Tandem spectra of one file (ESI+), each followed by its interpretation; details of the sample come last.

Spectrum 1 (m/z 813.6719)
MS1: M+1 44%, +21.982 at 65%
124.998 6
146.978 2
184.071 100 C5H15NO4P+
186.075 2
723.464 2
811.597 2
811.657 2
813.674 17 precursor
Interpretation: Likely the lipid SM 42:2;O2 (C47H93N2O6P, [M+H]+). (p = 0.75). tR 21.1 min. Energy setting: 20.

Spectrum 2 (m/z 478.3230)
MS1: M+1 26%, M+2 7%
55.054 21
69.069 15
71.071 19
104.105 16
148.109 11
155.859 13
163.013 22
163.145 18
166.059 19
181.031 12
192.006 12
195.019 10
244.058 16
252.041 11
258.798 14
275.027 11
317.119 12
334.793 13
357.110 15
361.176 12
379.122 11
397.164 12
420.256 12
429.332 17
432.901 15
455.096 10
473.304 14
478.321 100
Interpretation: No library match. No confident formula. Low-mass fragments fit 104.105 C5H14NO+, 69.069 C5H9+, 55.054 C4H7+. tR 21.1 min. Energy setting: 20.

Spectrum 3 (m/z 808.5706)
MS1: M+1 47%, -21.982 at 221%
43.055 5 C3H7+
56.049 8 C3H6N+
86.095 16 C5H12N+
146.979 27
184.071 100
184.108 6
218.053 6 C6H14NNaO4P+
263.231 6 C16H32NaO+
267.086 7
351.139 7
601.515 9
603.523 12
623.494 12
624.491 20
625.504 10
625.557 10
626.511 10
626.574 16
650.508 8
702.121 7
749.492 13
788.015 6
806.093 8
806.448 6
806.557 70
806.595 10
806.615 7
808.571 63 precursor
Interpretation: Best ion formula, uncertain: C44H84NNaO8P+. Another ion of the same compound would help confirm this. (p = 0.76). tR 21.1 min. Energy setting: 20.

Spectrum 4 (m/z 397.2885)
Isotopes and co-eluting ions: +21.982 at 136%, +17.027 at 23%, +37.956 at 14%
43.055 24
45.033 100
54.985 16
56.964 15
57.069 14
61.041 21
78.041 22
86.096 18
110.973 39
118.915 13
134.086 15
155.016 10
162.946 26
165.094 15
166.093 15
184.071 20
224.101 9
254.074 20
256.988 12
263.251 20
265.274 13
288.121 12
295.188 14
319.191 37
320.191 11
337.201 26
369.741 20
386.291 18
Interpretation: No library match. No confident formula. Low-mass fragments fit 86.096 C5H12N+, 57.069 C4H9+, 45.033 C2H5O+, 43.055 C3H7+. tR 21.1 min. Energy setting: 20.

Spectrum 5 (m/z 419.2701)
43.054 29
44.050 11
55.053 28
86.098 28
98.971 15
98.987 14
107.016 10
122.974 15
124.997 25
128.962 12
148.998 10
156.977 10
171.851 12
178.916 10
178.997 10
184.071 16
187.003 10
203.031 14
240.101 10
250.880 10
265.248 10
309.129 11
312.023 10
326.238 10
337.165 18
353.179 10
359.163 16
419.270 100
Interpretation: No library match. No confident formula. Low-mass fragments fit 86.098 C5H12N+, 55.053 C4H7+, 44.050 C2H6N+, 43.054 C3H7+. The spectrum may be mixed. tR 21.1 min. Energy setting: 20.

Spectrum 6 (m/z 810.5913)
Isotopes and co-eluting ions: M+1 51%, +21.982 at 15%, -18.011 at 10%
55.053 5 C4H7+
86.094 5 C5H12N+
104.107 3
125.001 3
146.980 8
166.059 4
184.071 100 C5H15NO4P+
325.102 4
346.954 3
384.737 2
447.926 3
455.216 3
546.279 2
604.517 6
604.539 3
615.276 3
625.497 3
627.536 2
627.571 3
628.552 4
630.978 2
667.505 2
751.570 3
792.369 4
795.374 3
808.453 3
808.573 14
810.589 16 precursor
Interpretation: Ion C46H85NO8P+, likely [M+H]+ of C46H84NO8P; structure open. Class: Glycerophospholipids. This scan alone may not settle the call. (p = 0.88). tR 21.1 min. Energy setting: 20.

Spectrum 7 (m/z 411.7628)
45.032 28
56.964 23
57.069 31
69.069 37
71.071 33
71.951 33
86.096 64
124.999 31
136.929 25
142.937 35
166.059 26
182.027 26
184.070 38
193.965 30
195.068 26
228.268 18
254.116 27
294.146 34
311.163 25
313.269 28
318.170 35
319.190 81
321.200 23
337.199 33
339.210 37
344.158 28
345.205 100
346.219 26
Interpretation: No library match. No confident formula. Low-mass fragments fit 86.096 C5H12N+, 69.069 C5H9+, 57.069 C4H9+, 45.032 C2H5O+. tR 21.2 min. Energy setting: 20.

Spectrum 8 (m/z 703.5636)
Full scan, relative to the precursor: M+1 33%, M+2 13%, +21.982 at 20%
104.105 8 C5H14NO+
159.097 8
166.086 9 C9H12NO2+
184.071 100 C5H15NO4P+
216.869 11
240.118 4
256.042 5
288.067 4
335.213 5
344.222 4
388.711 4
420.259 10
529.243 5
605.545 6
612.146 10
666.324 3
682.160 3
686.555 4
696.039 6
701.443 8
703.568 17 precursor
Interpretation: A weak lead: SM 34:1;O2, C39H79N2O6P, [M+H]+. (p = 0.55). tR 21.2 min. Energy setting: 20.

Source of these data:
Sample origin: Homo sapiens
Instrument: Bruker TIMS tof MS
Study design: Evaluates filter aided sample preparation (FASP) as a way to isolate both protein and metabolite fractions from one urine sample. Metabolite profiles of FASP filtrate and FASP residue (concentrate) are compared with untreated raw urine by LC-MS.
Extract: FASP filtrate
Material: urine
Run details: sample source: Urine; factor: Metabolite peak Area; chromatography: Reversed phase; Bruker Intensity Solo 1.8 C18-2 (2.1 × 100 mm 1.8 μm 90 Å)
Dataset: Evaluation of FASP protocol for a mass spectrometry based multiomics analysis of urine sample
